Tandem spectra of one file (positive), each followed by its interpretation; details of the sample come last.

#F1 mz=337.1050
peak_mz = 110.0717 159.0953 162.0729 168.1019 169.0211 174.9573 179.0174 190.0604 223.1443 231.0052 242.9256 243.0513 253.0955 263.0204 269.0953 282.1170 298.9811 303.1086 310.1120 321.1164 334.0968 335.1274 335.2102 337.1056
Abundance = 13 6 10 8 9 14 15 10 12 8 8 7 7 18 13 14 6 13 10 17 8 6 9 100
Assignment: Tentative composition C20H17O5+. A better scan would help confirm this. RT = 224 s

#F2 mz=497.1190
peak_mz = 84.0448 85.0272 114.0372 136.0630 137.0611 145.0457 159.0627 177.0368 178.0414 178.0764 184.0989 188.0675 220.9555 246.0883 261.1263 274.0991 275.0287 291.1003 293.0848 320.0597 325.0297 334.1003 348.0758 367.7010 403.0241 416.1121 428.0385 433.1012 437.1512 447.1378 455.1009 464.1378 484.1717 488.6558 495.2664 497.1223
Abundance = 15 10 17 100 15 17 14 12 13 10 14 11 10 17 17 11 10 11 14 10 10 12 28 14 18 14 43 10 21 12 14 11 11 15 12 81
ion = [C4H6NO+] - - - [C8H9O2+] - - - - - - - - - - - - - - - - - - - - - - - - - - - - - - [precursor]
Assignment: Tentative composition C18H22N6O9P+. A better scan would help confirm this. (p = 0.72). RT = 188 s.
Chance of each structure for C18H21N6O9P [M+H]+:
  2-Amino-3-hydroxy-4-methylbenzoyl-AMP, Cc1ccc(C(=O)OP(=O)(O)OCC2OC(n3cnc4c(N)ncnc43)C(O)C2O)c(N)c1O (30%)
  Cc1ncc(COP(=O)(O)OC2C(CO)OC(n3cnc4c(N)ncnc43)C2O)c(C=O)c1O (5%)
  not listed (65%)

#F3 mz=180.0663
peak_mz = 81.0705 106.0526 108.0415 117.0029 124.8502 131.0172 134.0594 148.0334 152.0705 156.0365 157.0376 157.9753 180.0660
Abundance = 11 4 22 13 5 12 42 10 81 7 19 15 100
ion = [C6H9+] - - - - - [C8H8NO+] - [C8H10NO2+] - - - [precursor]
Assignment: Likely formula C9H9NO3 ([M+H]+, ion C9H10NO3+). A better scan would help confirm this. (p = 0.84). RT = 165 s

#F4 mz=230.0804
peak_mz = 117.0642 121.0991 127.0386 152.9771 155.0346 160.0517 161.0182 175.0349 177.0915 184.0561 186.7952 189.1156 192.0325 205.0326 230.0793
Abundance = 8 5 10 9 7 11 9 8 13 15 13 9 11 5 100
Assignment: Tentative composition C11H13NNaO3+. This ion alone may not settle the call. RT = 231 s

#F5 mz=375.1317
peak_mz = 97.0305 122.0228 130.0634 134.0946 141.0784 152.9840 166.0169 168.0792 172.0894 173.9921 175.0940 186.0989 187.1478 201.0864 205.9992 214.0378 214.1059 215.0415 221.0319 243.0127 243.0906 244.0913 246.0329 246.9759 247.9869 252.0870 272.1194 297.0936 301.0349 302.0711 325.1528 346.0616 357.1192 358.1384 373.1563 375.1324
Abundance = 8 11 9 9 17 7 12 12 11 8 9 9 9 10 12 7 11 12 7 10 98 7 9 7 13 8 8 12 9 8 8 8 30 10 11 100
ion = - - - - - - - [C9H12O3+•] [C12H12O+•] - - - [C14H19+] [C8H13N2O4+] - - [C8H14N4O3+•] [C6H7N4O5+] [C8H5N4O4+] - [C14H13NO3+•] - - - - [C12H14NO5+] - - - - - - [C17H17N4O5+] - - [precursor]
Assignment: Tentative composition C17H19N4O6+. (p = 0.58). RT = 224 s.
Chance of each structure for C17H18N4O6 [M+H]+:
  Vitamin B2 aldehyde, Cc1cc2nc3c(=O)[nH]c(=O)nc-3n(CC(O)C(O)C(O)C=O)c2cc1C (31%)
  Cc1cc2nc3c(=O)[nH]c(=O)nc-3n(CC3OC(O)C(O)C3O)c2cc1C (4%)
  1-(a-ribofuranosyl)-lumichrome, Cc1cc2nc3c(=O)[nH]c(=O)n(C4OC(CO)C(O)C4O)c3nc2cc1C (4%)
  not listed (61%)

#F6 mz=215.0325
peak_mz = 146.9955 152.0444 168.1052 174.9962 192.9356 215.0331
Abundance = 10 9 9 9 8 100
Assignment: Tentative composition C10H8NaO4+. This ion alone may not settle the call. RT = 214 s

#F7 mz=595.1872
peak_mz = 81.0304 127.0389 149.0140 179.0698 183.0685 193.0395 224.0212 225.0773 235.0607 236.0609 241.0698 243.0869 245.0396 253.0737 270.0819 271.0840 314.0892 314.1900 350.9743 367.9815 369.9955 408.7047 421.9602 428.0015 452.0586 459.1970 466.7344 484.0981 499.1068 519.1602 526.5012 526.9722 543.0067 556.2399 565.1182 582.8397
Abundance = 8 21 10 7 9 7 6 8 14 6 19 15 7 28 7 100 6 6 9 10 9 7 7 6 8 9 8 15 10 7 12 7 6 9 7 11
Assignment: Tentative composition C24H35O17+. A better scan would help confirm this. Some main peaks are unassigned, so the spectrum may be mixed. RT = 165 s

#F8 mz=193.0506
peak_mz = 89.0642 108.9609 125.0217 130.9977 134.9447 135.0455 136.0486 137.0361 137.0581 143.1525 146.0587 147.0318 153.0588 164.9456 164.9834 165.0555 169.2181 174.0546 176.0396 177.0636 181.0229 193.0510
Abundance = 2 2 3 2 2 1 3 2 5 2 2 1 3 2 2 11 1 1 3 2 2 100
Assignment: Ion formula C10H9O4+; adduct and structure open. A better scan would help confirm this. RT = 213 s

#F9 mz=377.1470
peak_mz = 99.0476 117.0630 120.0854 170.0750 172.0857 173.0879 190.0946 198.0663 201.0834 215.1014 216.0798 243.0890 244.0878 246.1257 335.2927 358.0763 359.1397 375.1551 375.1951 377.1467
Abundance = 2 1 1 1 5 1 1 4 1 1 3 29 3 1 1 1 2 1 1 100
ion = - - - - - - - [C11H8N3O+] - - [C16H10N+] [C12H11N4O2+] [C16H10N3+] - - - - - - [precursor]
Assignment: [M+H]+ of C17H20N4O6; best candidate, uncertain: Riboflavin, Cc1cc2nc3c(=O)[nH]c(=O)nc-3n(CC(O)C(O)C(O)CO)c2cc1C. (p = 0.55). RT = 217 s.
Chance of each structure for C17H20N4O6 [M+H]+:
  Riboflavin, Cc1cc2nc3c(=O)[nH]c(=O)nc-3n(CC(O)C(O)C(O)CO)c2cc1C (55%)
  not listed (45%)

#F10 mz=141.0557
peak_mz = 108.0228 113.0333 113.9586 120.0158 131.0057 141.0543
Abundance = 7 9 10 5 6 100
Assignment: Tentative composition C7H9O3+. A better scan would help confirm this. RT = 204 s

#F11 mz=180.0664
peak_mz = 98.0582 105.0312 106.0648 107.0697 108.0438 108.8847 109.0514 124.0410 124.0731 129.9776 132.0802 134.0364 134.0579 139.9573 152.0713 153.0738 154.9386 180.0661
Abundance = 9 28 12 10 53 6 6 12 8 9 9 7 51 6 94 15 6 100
ion = - - [C7H8N+] - [C6H6NO+] - - - - - - - - - [C8H10NO2+] - - [precursor]
Assignment: Likely formula C9H9NO3 ([M+H]+, ion C9H10NO3+). A better scan would help confirm this. (p = 0.83). RT = 164 s

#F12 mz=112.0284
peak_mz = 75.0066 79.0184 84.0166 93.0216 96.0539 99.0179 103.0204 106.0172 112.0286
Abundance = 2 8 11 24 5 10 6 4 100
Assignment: Formula: undetermined. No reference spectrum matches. RT = 235 s

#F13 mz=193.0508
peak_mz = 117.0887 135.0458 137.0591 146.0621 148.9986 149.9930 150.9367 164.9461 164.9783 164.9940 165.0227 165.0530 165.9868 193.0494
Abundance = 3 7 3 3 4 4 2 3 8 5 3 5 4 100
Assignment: Ion formula C10H9O4+; adduct and structure open. A better scan would help confirm this. RT = 210 s

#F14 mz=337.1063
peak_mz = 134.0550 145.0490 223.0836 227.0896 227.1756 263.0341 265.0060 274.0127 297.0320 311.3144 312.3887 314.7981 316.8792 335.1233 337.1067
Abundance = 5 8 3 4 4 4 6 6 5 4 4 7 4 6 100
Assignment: Tentative composition C18H18NaO5+. This ion alone may not settle the call. RT = 157 s

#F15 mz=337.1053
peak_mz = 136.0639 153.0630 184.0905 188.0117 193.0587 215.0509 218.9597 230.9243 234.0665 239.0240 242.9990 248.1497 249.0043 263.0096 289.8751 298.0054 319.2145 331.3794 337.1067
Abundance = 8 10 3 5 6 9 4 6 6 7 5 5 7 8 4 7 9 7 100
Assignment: Ion formula C18H18NaO5+; adduct and structure open. This ion alone may not settle the call. RT = 159 s

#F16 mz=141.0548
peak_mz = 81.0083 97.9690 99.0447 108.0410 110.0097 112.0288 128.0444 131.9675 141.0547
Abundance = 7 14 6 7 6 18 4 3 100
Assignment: Tentative composition C7H9O3+. A better scan would help confirm this. RT = 203 s

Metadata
Species: Mus musculus
Acquired on: maXis
Data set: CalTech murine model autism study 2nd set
